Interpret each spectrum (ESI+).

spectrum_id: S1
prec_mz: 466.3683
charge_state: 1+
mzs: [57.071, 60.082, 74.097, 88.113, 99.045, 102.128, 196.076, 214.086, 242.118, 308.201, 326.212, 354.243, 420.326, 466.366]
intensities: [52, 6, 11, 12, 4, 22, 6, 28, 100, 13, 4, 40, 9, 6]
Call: Small ions: 102.128 C6H16N+, 88.113 C5H14N+, 74.097 C4H12N+. No formula scored well. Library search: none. Eluted at 14.7 min. CE 30.

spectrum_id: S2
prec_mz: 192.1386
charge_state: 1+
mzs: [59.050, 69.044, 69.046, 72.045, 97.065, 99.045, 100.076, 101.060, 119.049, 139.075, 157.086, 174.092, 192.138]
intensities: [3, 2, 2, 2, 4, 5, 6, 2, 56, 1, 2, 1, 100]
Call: [M+H]+ of C12H17NO, probably DEET, CCN(CC)C(=O)c1cccc(C)c1. Class: Benzene and substituted derivatives. Eluted at 14.7 min. CE 30.
Structure candidates for C12H17NO [M+H]+, most likely first: DEET, CCN(CC)C(=O)c1cccc(C)c1, p=76%; N,N-diethyl-4-methylbenzamide, CCN(CC)C(=O)c1ccc(C)cc1, p=4%; other, p=20%
Fragment ions: 59.050 = C3H7O+; 97.065 = C6H9O+; 100.076 = C5H10NO+ (piece *C(=O)N(CC)CC); 119.049 = C8H7O+ (piece *C(=O)c1cccc(C)c1); 192.138 = C12H18NO+ precursor

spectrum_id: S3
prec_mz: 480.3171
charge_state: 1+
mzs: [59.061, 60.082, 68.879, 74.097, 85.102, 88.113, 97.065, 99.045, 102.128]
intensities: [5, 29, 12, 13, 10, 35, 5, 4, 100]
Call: Formula candidates: C23H46NO9+ (score 0.81, explains 77%). If C23H46NO9+: fragments: 99.045 C5H7O2+, 97.065 C6H9O+, 85.102 C6H13+. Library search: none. Eluted at 14.7 min. CE 30.

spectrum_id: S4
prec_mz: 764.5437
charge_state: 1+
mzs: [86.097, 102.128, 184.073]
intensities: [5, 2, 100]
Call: Tentative composition C40H79NO10P+. Class: Glycerophospholipids. Eluted at 14.7 min. CE 30.
Fragment ions: 86.097 = C5H12N+; 184.073 = C5H15NO4P+

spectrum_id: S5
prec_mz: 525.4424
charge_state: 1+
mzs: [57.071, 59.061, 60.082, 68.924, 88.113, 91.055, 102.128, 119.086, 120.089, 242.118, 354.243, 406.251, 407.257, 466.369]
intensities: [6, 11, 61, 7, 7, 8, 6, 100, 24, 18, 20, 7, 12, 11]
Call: Precursor loses C3H9N to 466.369. Small ions: 119.086 C9H11+, 102.128 C6H16N+, 91.055 C7H7+, 88.113 C5H14N+. No formula scored well. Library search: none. Eluted at 14.7 min. CE 30.

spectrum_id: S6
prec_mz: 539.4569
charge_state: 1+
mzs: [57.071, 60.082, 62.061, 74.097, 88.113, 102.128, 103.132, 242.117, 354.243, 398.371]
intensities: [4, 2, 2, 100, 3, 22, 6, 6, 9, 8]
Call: Formula candidates: C35H59N2O2+ (score 0.76, explains 71%). The first would be C35H58N2O2 as [M+H]+. If C35H59N2O2+: main product ions: 354.243 C23H32NO2+, 242.117 C15H16NO2+, 102.128 C6H16N+, 74.097 C4H12N+. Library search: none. Eluted at 14.7 min. CE 30.

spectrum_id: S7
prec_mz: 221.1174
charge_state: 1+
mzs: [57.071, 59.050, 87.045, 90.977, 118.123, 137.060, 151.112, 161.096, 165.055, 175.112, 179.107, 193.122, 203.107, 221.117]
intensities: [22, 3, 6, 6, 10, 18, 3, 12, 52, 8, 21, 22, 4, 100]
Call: Likely formula C13H16O3 ([M+H]+, ion C13H17O3+). Eluted at 14.7 min. CE 30.
Fragment ions: 57.071 = C4H9+; 59.050 = C3H7O+; 87.045 = C4H7O2+; 137.060 = C8H9O2+; 151.112 = C10H15O+; 161.096 = C11H13O+; 165.055 = C9H9O3+; 175.112 = C12H15O+; 179.107 = C11H15O2+; 193.122 = C12H17O2+; 203.107 = C13H15O2+; 221.117 = C13H17O3+ precursor

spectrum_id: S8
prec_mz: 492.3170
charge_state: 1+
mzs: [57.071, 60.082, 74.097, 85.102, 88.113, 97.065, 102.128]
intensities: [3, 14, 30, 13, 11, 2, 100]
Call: Small ions: 102.128 C6H16N+, 88.113 C5H14N+, 85.102 C6H13+, 74.097 C4H12N+. Formula candidates: C24H46NO9+ (score 0.79, explains 80%). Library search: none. Eluted at 14.7 min. CE 30.

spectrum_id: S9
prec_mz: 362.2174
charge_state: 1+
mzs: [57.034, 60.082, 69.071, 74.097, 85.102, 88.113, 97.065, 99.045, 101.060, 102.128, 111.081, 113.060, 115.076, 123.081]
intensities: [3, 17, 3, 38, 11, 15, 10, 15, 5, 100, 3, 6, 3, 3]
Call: Tentative composition C17H32NO7+. The spectrum may be mixed. Eluted at 14.7 min. CE 30.
Fragment ions: 85.102 = C6H13+; 97.065 = C6H9O+; 99.045 = C5H7O2+; 101.060 = C5H9O2+; 113.060 = C6H9O2+

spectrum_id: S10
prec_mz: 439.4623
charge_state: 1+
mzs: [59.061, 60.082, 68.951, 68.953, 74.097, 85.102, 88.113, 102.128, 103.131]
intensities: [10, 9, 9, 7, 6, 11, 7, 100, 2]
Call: Small ions: 102.128 C6H16N+, 88.113 C5H14N+, 85.102 C6H13+, 74.097 C4H12N+. Formula candidates: C28H59N2O+ (score 0.36, explains 46%). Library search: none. Eluted at 14.8 min. CE 30.

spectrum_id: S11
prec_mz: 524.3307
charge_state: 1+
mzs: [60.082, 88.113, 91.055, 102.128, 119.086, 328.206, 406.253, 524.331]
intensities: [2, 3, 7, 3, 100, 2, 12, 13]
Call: Likely formula C39H41N ([M+H]+, ion C39H42N+). Eluted at 14.8 min. CE 30.
Fragment ions: 91.055 = C7H7+; 119.086 = C9H11+; 406.253 = C30H32N+; 524.331 = C39H42N+ precursor

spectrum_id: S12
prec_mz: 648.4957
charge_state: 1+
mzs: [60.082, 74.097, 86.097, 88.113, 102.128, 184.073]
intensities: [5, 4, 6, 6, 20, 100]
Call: Probably PC O-27:1, C35H70NO7P, as [M+H]+. Eluted at 14.8 min. CE 30.
Fragment ions: 60.082 = C3H10N+; 74.097 = C4H12N+; 86.097 = C5H12N+; 88.113 = C5H14N+; 102.128 = C6H16N+; 184.073 = C5H15NO4P+

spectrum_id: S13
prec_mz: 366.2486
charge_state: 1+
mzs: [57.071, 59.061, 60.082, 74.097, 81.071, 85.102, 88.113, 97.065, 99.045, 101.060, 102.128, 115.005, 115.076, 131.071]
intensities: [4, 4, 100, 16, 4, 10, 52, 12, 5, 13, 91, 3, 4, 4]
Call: Tentative composition C17H36NO7+. Eluted at 14.8 min. CE 30.
Fragment ions: 57.071 = C4H9+; 85.102 = C6H13+; 97.065 = C6H9O+; 99.045 = C5H7O2+; 101.060 = C5H9O2+; 115.076 = C6H11O2+; 131.071 = C6H11O3+

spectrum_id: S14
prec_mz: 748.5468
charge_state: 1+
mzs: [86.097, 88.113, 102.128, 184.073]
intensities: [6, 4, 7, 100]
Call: Likely formula C40H78NO9P ([M+H]+, ion C40H79NO9P+). Class: Glycerophospholipids. Eluted at 14.8 min. CE 30.
Fragment ions: 86.097 = C5H12N+; 88.113 = C5H14N+; 102.128 = C6H16N+; 184.073 = C5H15NO4P+

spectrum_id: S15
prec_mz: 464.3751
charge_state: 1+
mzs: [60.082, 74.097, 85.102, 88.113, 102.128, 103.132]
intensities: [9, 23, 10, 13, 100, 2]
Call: Formula candidates: C28H50NO4+ (score 0.61, explains 91%). If C28H50NO4+: assigned ions: 102.128 C6H16N+, 88.113 C5H14N+, 85.102 C6H13+, 74.097 C4H12N+, 60.082 C3H10N+. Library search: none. The spectrum may be mixed. Eluted at 14.8 min. CE 30.

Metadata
Source: Homo sapiens
MS platform: Thermo Q Exactive Orbitrap
This injection: material: pancreatic cancer cells; strain: MiaPaCa-2; extract: methanol/MTBE/water lipid extraction (upper MTBE phase); chromatography: Reversed phase; Cadenza CD-C18 HPLC column (3.0 μm) 2.0 mm i.d. x 150 mm length (Imtakt, CD025)
Dataset: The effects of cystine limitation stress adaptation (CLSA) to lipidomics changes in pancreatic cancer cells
